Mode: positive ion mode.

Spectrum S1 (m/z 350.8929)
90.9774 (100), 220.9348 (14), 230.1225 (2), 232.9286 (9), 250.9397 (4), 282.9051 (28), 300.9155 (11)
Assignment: Reads as inorganic or metal-containing ion. Eluted at 20 s.

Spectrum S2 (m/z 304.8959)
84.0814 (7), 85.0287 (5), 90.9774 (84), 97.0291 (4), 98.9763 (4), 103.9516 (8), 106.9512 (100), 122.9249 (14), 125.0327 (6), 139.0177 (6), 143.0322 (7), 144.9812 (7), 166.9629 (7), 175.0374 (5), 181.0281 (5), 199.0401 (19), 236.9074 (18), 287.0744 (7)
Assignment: Reads as inorganic or metal-containing ion. Eluted at 21 s.

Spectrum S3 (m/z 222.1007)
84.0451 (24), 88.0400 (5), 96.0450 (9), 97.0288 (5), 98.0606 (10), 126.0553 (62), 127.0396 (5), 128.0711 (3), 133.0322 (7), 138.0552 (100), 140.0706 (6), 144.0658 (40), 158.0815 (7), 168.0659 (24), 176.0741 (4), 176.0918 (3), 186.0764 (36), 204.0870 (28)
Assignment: Fragments with one fitting formula: 98.0606 C5H8NO+, 88.0400 C3H6NO2+, 84.0451 C4H6NO+. Commonly read as 84.0451 (glutamate or glutamine fragment), though other structures fit. Eluted at 25 s.

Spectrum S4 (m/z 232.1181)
83.0499 (48) "C5H7O+ loss of C5H11NO4", 84.0450 (7) "C4H6NO+ loss of C6H12O4", 84.0815 (9) "C5H10N+ loss of C5H8O5", 85.0291 (77) "C4H5O2+ loss of C6H13NO3", 86.0607 (27) "C4H8NO+ loss of C6H10O4", 87.0446 (11) "C4H7O2+ loss of C6H11NO3", 104.0712 (69) "C4H10NO2+ loss of C6H8O3", 110.0606 (10) "C6H8NO+ loss of C4H10O4", 111.0445 (100) "C6H7O2+ loss of C4H11NO3", 128.0710 (38) "C6H10NO2+ loss of C4H8O3", 129.0549 (66) "C6H9O3+ loss of C4H9NO2", 131.0578 (12), 146.0810 (21) "C6H12NO3+ loss of C4H6O2", 168.0486 (8), 168.1020 (27) "C9H14NO2+ loss of CH2O2 + H2O", 186.1128 (54) "C9H16NO3+ loss of CH2O2", 214.1075 (39) "C10H16NO4+ loss of H2O", 232.1179 (43) "C10H18NO5+ (precursor)"
Assignment: Ion formula C10H18NO5+; adduct and structure open. This scan alone may not settle the call. Eluted at 30 s.

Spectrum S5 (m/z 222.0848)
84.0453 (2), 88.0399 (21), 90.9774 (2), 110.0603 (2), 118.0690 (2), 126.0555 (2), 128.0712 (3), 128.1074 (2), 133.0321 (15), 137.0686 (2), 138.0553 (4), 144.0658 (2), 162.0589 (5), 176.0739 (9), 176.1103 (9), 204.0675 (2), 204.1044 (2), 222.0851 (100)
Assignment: Fragments with one fitting formula: 144.0658 C6H10NO3+, 138.0553 C7H8NO2+, 128.0712 C6H10NO2+, 126.0555 C6H8NO2+, 110.0603 C6H8NO+, 88.0399 C3H6NO2+, 84.0453 C4H6NO+. Eluted at 34 s.

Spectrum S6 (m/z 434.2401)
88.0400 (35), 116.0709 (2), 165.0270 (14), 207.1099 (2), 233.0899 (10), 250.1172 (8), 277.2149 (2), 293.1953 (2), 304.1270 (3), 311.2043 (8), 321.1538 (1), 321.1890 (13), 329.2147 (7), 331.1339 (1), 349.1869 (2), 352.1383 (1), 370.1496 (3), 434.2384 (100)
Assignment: Fragments with one fitting formula: 116.0709 C5H10NO2+, 88.0400 C3H6NO2+. Eluted at 253 s.

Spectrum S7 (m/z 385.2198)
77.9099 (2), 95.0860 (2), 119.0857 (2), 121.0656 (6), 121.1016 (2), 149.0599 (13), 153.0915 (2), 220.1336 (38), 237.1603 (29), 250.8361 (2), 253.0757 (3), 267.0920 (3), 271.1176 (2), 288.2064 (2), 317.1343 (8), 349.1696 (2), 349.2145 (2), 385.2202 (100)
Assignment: Ion formula C18H34NaO7+; adduct and structure open. Another ion of the same compound would help confirm this. Eluted at 316 s.

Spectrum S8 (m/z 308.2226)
107.0857 (1), 120.0449 (14) "C7H6NO+ loss of C11H24O2", 136.0759 (1), 138.0553 (1), 164.0341 (1), 179.1304 (1), 262.1437 (1), 262.2174 (3) "C17H28NO+ loss of CH2O2", 290.1399 (11), 290.2116 (41) "C18H28NO2+ loss of H2O", 308.2218 (100) "C18H30NO3+ (precursor)"
Assignment: [M+H]+ of C18H29NO3; a weak lead is CCCCCCCCCCCNc1cc(C(=O)O)ccc1O or something close to it. Eluted at 355 s.
Ranked candidates for C18H29NO3 [M+H]+: CCCCCCCCCCCNc1cc(C(=O)O)ccc1O (35%); 12-(4-hydroxyanilino)dodecanoic acid, O=C(O)CCCCCCCCCCCNc1ccc(O)cc1 (16%); O=C(O)CC1(CN2CC3(CCCCC3)CC2=O)CCCCC1 (8%); 4-(11-hydroxyundecylamino)benzoic acid, O=C(O)c1ccc(NCCCCCCCCCCCO)cc1 (7%); none of these (34%)

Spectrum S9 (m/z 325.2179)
83.0859 (5) "C6H11+", 143.0855 (6) "C11H11+ loss of C11H18O2", 156.0117 (10), 169.1012 (23) "C13H13+ loss of C9H16O2", 183.1168 (10) "C14H15+ loss of C8H14O2", 195.1176 (9) "C15H15+ loss of C7H14O2", 209.1328 (6) "C16H17+ loss of C6H12O2", 217.1218 (5), 243.1382 (75) "C16H19O2+ loss of C6H10", 243.1751 (5) "C17H23O+ loss of C5H6O", 251.1796 (100) "C19H23+ loss of C3H6O2", 257.1542 (14) "C17H21O2+ loss of C5H8", 261.1852 (8) "C17H25O2+ loss of C5H4", 269.1527 (16), 283.1696 (8) "C19H23O2+ loss of C3H6", 289.1794 (9), 307.1917 (6), 325.2170 (66) "C22H29O2+ (precursor)"
Assignment: Likely formula C22H32O4 ([M+H-2H2O]+, ion C22H29O2+). Eluted at 376 s.
Ranked candidates for C22H32O4 [M+H-2H2O]+: CCOC(=O)C1(C)CCCC2(C)c3ccc(C(C)(C)O)cc3C(O)CC12 (in silico) (13%); none of these (87%)

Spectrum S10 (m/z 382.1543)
182.0497 (57), 194.0497 (25), 250.1124 (100) "C11H16N5S+ loss of C5H8O4", 250.1391 (2), 382.1543 (42) "C16H24N5O4S+ (precursor)"
Assignment: Likely CSc1nc(NCC=C(C)C)c2ncn(C3OC(CO)C(O)C3O)c2n1 (C16H23N5O4S, [M+H]+). Eluted at 387 s.
Ranked candidates for C16H23N5O4S [M+H]+: CSc1nc(NCC=C(C)C)c2ncn(C3OC(CO)C(O)C3O)c2n1 (77%); none of these (23%)

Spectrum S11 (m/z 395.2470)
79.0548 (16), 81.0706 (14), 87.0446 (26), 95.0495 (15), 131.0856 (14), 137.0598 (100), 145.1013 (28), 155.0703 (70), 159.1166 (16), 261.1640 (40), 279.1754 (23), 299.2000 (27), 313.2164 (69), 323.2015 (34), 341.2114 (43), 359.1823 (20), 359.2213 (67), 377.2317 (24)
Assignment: Fragments with one fitting formula: 145.1013 C11H13+, 131.0856 C10H11+, 95.0495 C6H7O+, 87.0446 C4H7O2+, 81.0706 C6H9+, 79.0548 C6H7+. Eluted at 399 s.

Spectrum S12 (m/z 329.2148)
79.0549 (17) "C6H7+", 81.0706 (31) "C6H9+", 87.0271 (21) "C4H7S+", 93.0704 (27) "C7H9+", 95.0862 (23) "C7H11+", 107.0859 (25) "C8H11+", 109.1018 (20) "C8H13+", 121.1015 (17) "C9H13+", 125.0424 (24) "C7H9S+", 129.0735 (20) "C7H13S+", 135.1173 (31) "C10H15+ loss of C8H18O3S", 141.0736 (45) "C8H13S+ loss of C10H20O3", 155.0891 (19) "C9H15S+ loss of C9H18O3", 227.1107 (32) "C12H19O2S+ loss of C6H14O", 277.2162 (23) "C18H29O2+ loss of H4OS", 293.1930 (43), 311.2042 (100) "C18H31O2S+ loss of H2O", 329.2140 (21) "C18H33O3S+ (precursor)"
Assignment: Ion formula probably C18H33O3S+. Eluted at 529 s.

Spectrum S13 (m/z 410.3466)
83.0859 (3), 85.1018 (19) "C6H13+", 89.0604 (100), 97.1022 (3), 117.0912 (3), 133.0862 (50), 149.0230 (3), 151.0973 (4), 155.1797 (2), 177.1123 (13), 177.1656 (2), 195.1229 (3), 239.1493 (21) "C10H23O6+ loss of C11H25N", 243.2325 (7), 349.2987 (2), 393.3217 (33) "C21H45O6+ loss of NH3"
Assignment: [M+NH4]+ of C21H44O6; a weak lead is 2-[2-[2-[2-(2-undecoxyethoxy)ethoxy]ethoxy]ethoxy]ethanol, CCCCCCCCCCCOCCOCCOCCOCCOCCO or something close to it. Eluted at 586 s.
Ranked candidates for C21H44O6 [M+NH4]+: 2-[2-[2-[2-(2-undecoxyethoxy)ethoxy]ethoxy]ethoxy]ethanol, CCCCCCCCCCCOCCOCCOCCOCCOCCO (66%); CC(C)CCCCCCCCOCCOCCOCCOCCOCCO (5%); none of these (29%)

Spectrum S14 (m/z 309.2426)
79.0550 (17) "C6H7+", 81.0342 (12) "C5H5O+", 81.0706 (24) "C6H9+", 93.0705 (27) "C7H9+", 95.0498 (22) "C6H7O+", 95.0861 (16) "C7H11+", 97.1018 (13) "C7H13+", 105.0704 (13) "C8H9+", 107.0861 (26) "C8H11+", 125.0965 (20) "C8H13O+ loss of C11H20O2", 133.1014 (15) "C10H13+ loss of C9H20O3", 135.1171 (13) "C10H15+ loss of C9H18O3", 147.1169 (14) "C11H15+ loss of C8H18O3", 149.1327 (13) "C11H17+ loss of C8H16O3", 151.1120 (34) "C10H15O+ loss of C9H18O2", 161.1327 (18) "C12H17+ loss of C7H16O3", 203.1278 (12), 277.2164 (100) "C18H29O2+ loss of CH4O"
Assignment: Likely the lipid FA 18:3;O methyl ester (C19H32O3, [M+H]+). Eluted at 617 s.

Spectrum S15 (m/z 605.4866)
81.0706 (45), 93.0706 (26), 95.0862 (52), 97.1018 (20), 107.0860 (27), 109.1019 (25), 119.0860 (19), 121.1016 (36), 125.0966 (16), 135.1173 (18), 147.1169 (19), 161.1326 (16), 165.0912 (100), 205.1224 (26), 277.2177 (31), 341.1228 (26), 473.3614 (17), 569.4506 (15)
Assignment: Fragments with one fitting formula: 161.1326 C12H17+, 147.1169 C11H15+, 135.1173 C10H15+, 125.0966 C8H13O+, 121.1016 C9H13+, 119.0860 C9H11+, 109.1019 C8H13+, 107.0860 C8H11+, 97.1018 C7H13+, 95.0862 C7H11+, 93.0706 C7H9+, 81.0706 C6H9+. Eluted at 638 s.

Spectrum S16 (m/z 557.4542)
79.0548 (10) "C6H7+", 81.0707 (32) "C6H9+", 83.0862 (12) "C6H11+", 93.0705 (17) "C7H9+", 95.0862 (34) "C7H11+", 97.1018 (14) "C7H13+", 105.0704 (18) "C8H9+", 107.0863 (14) "C8H11+", 109.1015 (16) "C8H13+", 112.0875 (100), 119.0859 (20) "C9H11+", 121.1017 (11) "C9H13+", 123.1173 (11) "C9H15+", 131.0860 (12) "C10H11+", 133.1015 (16) "C10H13+", 145.1012 (11) "C11H13+", 175.1484 (14) "C13H19+", 539.4499 (18) "C36H59O3+ loss of H2O"
Assignment: Ion formula probably C36H61O4+. This spectrum alone may not be enough to confirm it. Eluted at 653 s.

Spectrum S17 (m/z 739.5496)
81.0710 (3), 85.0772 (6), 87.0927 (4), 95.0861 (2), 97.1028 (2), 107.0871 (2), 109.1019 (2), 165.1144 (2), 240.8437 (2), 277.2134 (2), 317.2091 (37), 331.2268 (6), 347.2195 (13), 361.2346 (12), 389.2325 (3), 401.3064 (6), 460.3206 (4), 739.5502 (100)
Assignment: Fragments with one fitting formula: 109.1019 C8H13+, 87.0927 C4H11N2+. Eluted at 654 s.

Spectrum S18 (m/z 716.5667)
81.0706 (3), 82.0658 (3), 93.0708 (2), 95.0865 (3), 121.1012 (2), 252.2687 (17) "C17H34N+", 264.2689 (100) "C18H34N+", 266.2835 (3), 272.2593 (2), 282.2803 (7) "C18H36NO+", 506.4948 (4) "C33H64NO2+", 518.4942 (20) "C34H64NO2+ loss of C6H14O7", 520.5120 (3), 536.5029 (8), 698.5541 (3)
Assignment: Likely the lipid HexCer 34:1;O3 (C40H77NO9, [M+H]+). Eluted at 699 s.

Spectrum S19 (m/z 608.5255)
81.0706 (51) "C6H9+", 83.0862 (20) "C6H11+", 93.0704 (19) "C7H9+", 95.0862 (55) "C7H11+", 97.1016 (23) "C7H13+", 107.0863 (19) "C8H11+", 109.1017 (39) "C8H13+", 119.0861 (21) "C9H11+", 121.1016 (18) "C9H13+", 123.1171 (17) "C9H15+", 133.1015 (13) "C10H13+", 135.1170 (15) "C10H15+", 173.1329 (14) "C13H17+", 200.9524 (100), 336.9289 (21), 405.3717 (13), 559.4706 (12), 573.4888 (51) "C37H65O4+ loss of H2O + NH3"
Assignment: Ion formula probably C37H70NO5+. Another ion of the same compound would help confirm this. Eluted at 704 s.

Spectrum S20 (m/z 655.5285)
81.0706 (15) "C6H9+", 83.0861 (12) "C6H11+", 95.0859 (27) "C7H11+", 97.1017 (18) "C7H13+", 106.0505 (68) "C3H8NO3+", 109.1015 (12) "C8H13+", 111.1174 (13) "C8H15+", 116.0346 (17) "C4H6NO3+", 135.1173 (12) "C10H15+", 145.0611 (100) "C5H9N2O3+", 233.2262 (25) "C17H29+", 251.2371 (24) "C17H31O+", 280.2642 (62) "C18H34NO+", 308.2585 (92) "C19H34NO2+", 326.2708 (22) "C19H36NO3+", 395.2908 (55) "C22H39N2O4+", 413.3021 (34) "C22H41N2O5+", 637.5143 (14) "C37H69N2O6+ loss of H2O"
Assignment: Likely formula C37H70N2O7 ([M+H]+, ion C37H71N2O7+). Eluted at 720 s.
Ranked candidates for C37H70N2O7 [M+H]+: CC(C)CCCCCCCCCCCC(=O)OC(CCCCCCCCCCCC(C)C)CC(=O)NCC(=O)NC(CO)C(=O)O (30%); NAGlySer 15:0/17:0, CCCCCCCCCCCCCCC(=O)OC(CCCCCCCC)CCCCCCCC(=O)NCC(=O)NC(CO)C(=O)O (3%); none of these (67%)

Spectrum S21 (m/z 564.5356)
81.0709 (11) "C6H9+", 83.0866 (4) "C6H11+", 91.9230 (6), 95.0864 (14) "C7H11+", 97.1022 (3), 109.1020 (10) "C8H13+", 123.1177 (4) "C9H15+", 142.9391 (4), 209.1180 (4), 254.2847 (3), 266.2851 (26) "C18H36N+", 284.2954 (50) "C18H38NO+", 302.3051 (6) "C18H40NO2+", 508.3132 (3), 528.5157 (8) "C36H66NO+ loss of 2 H2O", 546.5261 (100) "C36H68NO2+ loss of H2O", 546.6111 (3), 564.5327 (6) "C36H70NO3+ (precursor)"
Assignment: Tentatively the lipid Cer 36:2;O2 (C36H69NO3, [M+H]+). Eluted at 761 s.

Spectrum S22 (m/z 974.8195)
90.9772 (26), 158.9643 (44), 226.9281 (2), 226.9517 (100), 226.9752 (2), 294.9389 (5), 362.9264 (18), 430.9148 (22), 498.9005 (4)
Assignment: Reads as salt cluster ion (C14H10O24F6Na13+). Eluted at 822 s.

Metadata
Organism or sample type: Mus musculus
MS platform: Q Exactive
Preparation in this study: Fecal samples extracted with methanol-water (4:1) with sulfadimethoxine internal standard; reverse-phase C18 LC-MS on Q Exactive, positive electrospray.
Sample: material: feces; method: C18 reverse phase, positive ESI, Q Exactive; extract: methanol-water (4:1); health: healthy
Project: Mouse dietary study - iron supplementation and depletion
